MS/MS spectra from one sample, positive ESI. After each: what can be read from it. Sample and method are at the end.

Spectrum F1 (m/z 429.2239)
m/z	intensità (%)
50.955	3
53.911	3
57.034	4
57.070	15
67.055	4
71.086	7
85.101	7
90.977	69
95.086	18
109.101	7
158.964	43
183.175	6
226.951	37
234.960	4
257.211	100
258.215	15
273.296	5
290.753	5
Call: Low-mass fragments fit 109.101 C8H13+, 95.086 C7H11+, 85.101 C6H13+, 71.086 C5H11+, 57.070 C4H9+. tR 4.4 min.

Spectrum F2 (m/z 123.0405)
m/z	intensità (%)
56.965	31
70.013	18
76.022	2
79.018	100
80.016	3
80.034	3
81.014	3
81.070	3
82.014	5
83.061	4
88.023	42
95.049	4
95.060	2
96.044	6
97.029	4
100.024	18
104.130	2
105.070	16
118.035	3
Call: No annotation. tR 3.1 min.

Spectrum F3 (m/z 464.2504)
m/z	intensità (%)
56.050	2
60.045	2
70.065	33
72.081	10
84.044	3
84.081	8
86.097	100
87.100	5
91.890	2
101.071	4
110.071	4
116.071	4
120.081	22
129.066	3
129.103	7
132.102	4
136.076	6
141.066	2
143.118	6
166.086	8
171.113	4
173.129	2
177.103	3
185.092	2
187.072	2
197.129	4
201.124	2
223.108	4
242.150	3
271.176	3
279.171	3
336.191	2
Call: Best ion formula, uncertain: C22H34N5O6+. This ion alone may not settle the call. (p = 0.59). tR 2.8 min.
Fragment ions: m/z 166.086 C9H12NO2+; m/z 143.118 C7H15N2O+; m/z 136.076 C8H10NO+; m/z 129.103 C6H13N2O+; m/z 120.081 C8H10N+; m/z 116.071 C5H10NO2+; m/z 110.071 C5H8N3+; m/z 101.071 C4H9N2O+; m/z 86.097 C5H12N+; m/z 84.081 C5H10N+; m/z 72.081 C4H10N+; m/z 70.065 C4H8N+

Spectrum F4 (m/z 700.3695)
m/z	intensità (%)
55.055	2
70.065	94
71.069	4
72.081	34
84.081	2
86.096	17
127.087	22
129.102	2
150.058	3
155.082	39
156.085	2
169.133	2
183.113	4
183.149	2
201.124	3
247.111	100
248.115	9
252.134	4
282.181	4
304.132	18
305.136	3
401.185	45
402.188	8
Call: Ion C31H54N7O9S+, likely [M+H]+ of C31H53N7O9S; structure open. (p = 0.73). tR 2.8 min.
Fragment ions: m/z 282.181 C14H24N3O3+; m/z 183.113 C9H15N2O2+; m/z 155.082 C7H11N2O2+; m/z 127.087 C6H11N2O+; m/z 86.096 C5H12N+; m/z 72.081 C4H10N+; m/z 70.065 C4H8N+
Candidates for C31H53N7O9S [M+H]+, with the chance of each: CSCCC(NC(=O)C1CCCN1C(=O)CNC(=O)C1CCCN1C(=O)C(NC(=O)C(NC(=O)C(N)C(C)C)C(C)O)C(C)C)C(=O)O (in silico), p=0.16; not listed, p=0.84

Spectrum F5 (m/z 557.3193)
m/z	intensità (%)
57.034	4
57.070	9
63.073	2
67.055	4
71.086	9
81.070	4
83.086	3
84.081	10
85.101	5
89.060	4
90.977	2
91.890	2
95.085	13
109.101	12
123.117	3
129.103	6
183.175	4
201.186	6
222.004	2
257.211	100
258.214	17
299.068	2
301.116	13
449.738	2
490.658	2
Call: Low-mass fragments fit 129.103 C6H13N2O+, 109.101 C8H13+, 95.085 C7H11+, 84.081 C5H10N+, 71.086 C5H11+, 57.070 C4H9+. Tentative formulas, best first: C29H46N2NaO7+ (score 0.11, explains 93%). tR 3.9 min.

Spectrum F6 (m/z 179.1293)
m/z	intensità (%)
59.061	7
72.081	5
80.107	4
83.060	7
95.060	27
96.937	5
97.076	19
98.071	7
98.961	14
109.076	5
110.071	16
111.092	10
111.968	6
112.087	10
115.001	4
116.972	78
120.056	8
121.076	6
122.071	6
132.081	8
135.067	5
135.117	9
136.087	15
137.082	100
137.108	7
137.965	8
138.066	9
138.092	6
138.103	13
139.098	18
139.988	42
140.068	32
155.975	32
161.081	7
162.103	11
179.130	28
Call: Best ion formula, uncertain: C9H15N4+. (p = 0.57). tR 8.3 min.
Fragment ions: m/z 179.130 precursor; m/z 162.103 C9H12N3+ loss of NH3; m/z 139.098 C6H11N4+ loss of C3H4; m/z 138.103 C7H12N3+ loss of C2H3N; m/z 137.108 C8H13N2+ loss of CH2N2; m/z 137.082 C6H9N4+ loss of C3H6; m/z 136.087 C7H10N3+ loss of C2H5N; m/z 135.067 C6H7N4+ loss of C3H8; m/z 122.071 C6H8N3+ loss of C3H7N; m/z 121.076 C7H9N2+ loss of C2H6N2; m/z 120.056 C6H6N3+ loss of C3H9N; m/z 112.087 C5H10N3+ loss of C4H5N; m/z 111.092 C6H11N2+ loss of C3H4N2; m/z 110.071 C5H8N3+ loss of C4H7N; m/z 109.076 C6H9N2+ loss of C3H6N2; m/z 98.071 C4H8N3+ loss of C5H7N; m/z 97.076 C5H9N2+ loss of C4H6N2; m/z 95.060 C5H7N2+ loss of C4H8N2; m/z 83.060 C4H7N2+ loss of C5H8N2; m/z 72.081 C4H10N+; m/z 59.061 C2H7N2+

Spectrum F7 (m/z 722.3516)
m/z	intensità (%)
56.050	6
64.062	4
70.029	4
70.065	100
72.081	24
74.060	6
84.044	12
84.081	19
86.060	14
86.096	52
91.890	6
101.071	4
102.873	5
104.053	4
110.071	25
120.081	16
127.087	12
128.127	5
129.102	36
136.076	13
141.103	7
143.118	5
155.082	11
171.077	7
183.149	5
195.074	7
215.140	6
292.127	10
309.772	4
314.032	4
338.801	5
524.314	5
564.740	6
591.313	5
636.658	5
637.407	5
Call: Best ion formula, uncertain: C31H53N7NaO9S+. This ion alone may not settle the call. (p = 0.74). tR 2.8 min.
Fragment ions: m/z 195.074 C7H12N2NaO3+; m/z 183.149 C10H19N2O+; m/z 171.077 C7H11N2O3+; m/z 155.082 C7H11N2O2+; m/z 143.118 C7H15N2O+; m/z 141.103 C7H13N2O+; m/z 136.076 C8H10NO+; m/z 129.102 C6H13N2O+; m/z 127.087 C6H11N2O+; m/z 120.081 C8H10N+; m/z 110.071 C5H8N3+; m/z 104.053 C4H10NS+; m/z 101.071 C4H9N2O+; m/z 86.096 C5H12N+; m/z 86.060 C4H8NO+; m/z 84.081 C5H10N+; m/z 84.044 C4H6NO+; m/z 74.060 C3H8NO+; m/z 72.081 C4H10N+; m/z 70.065 C4H8N+; m/z 70.029 C3H4NO+; m/z 56.050 C3H6N+

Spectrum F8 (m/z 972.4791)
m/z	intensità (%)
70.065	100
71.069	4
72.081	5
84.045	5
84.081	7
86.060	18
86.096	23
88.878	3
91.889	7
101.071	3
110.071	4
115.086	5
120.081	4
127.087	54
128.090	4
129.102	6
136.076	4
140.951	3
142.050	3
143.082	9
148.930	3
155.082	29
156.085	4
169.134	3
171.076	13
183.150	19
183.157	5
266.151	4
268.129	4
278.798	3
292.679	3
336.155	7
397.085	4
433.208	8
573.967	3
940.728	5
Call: Best ion formula, uncertain: C44H66N11O14+. (p = 0.57). tR 2.8 min.
Fragment ions: m/z 268.129 C12H18N3O4+; m/z 266.151 C13H20N3O3+; m/z 183.150 C10H19N2O+; m/z 171.076 C7H11N2O3+; m/z 155.082 C7H11N2O2+; m/z 143.082 C6H11N2O2+; m/z 136.076 C8H10NO+; m/z 129.102 C6H13N2O+; m/z 127.087 C6H11N2O+; m/z 120.081 C8H10N+; m/z 115.086 C5H11N2O+; m/z 110.071 C5H8N3+; m/z 86.096 C5H12N+; m/z 86.060 C4H8NO+; m/z 84.081 C5H10N+; m/z 84.045 C4H6NO+; m/z 72.081 C4H10N+; m/z 70.065 C4H8N+

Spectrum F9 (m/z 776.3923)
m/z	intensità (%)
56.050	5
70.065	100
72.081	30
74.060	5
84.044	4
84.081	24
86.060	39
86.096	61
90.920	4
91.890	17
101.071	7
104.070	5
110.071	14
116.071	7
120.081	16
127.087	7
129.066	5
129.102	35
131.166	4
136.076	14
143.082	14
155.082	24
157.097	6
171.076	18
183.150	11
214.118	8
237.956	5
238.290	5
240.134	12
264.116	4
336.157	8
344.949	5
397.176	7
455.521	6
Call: Low-mass fragments fit 171.076 C7H11N2O3+, 155.082 C7H11N2O2+, 143.082 C6H11N2O2+, 136.076 C8H10NO+, 129.102 C6H13N2O+, 129.066 C5H9N2O2+, 120.081 C8H10N+, 116.071 C5H10NO2+, 110.071 C5H8N3+, 101.071 C4H9N2O+, 86.096 C5H12N+, 86.060 C4H8NO+, 84.081 C5H10N+, 72.081 C4H10N+, 70.065 C4H8N+, 56.050 C3H6N+. Often a marker: 120.081 (phenylalanine immonium), 86.096 (leucine or isoleucine immonium), 84.081 (lysine or pipecolate immonium); isomers are possible. tR 2.8 min.

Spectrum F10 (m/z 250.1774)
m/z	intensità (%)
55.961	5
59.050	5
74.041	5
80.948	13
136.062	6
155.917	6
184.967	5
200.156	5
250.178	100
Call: Ion formula C13H25NNaO2+; adduct and structure open. This ion alone may not settle the call. tR 4.2 min.

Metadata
Source: Clostridium perfringes
Mass spectrometer: Q Exactive
Preparation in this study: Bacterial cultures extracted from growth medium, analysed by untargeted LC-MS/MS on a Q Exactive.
This injection: treatment: no bile acids (control); time: 72 h; strain: G000013285 | Clostridium perfringens ATCC 13124; material: bacterial culture
Title: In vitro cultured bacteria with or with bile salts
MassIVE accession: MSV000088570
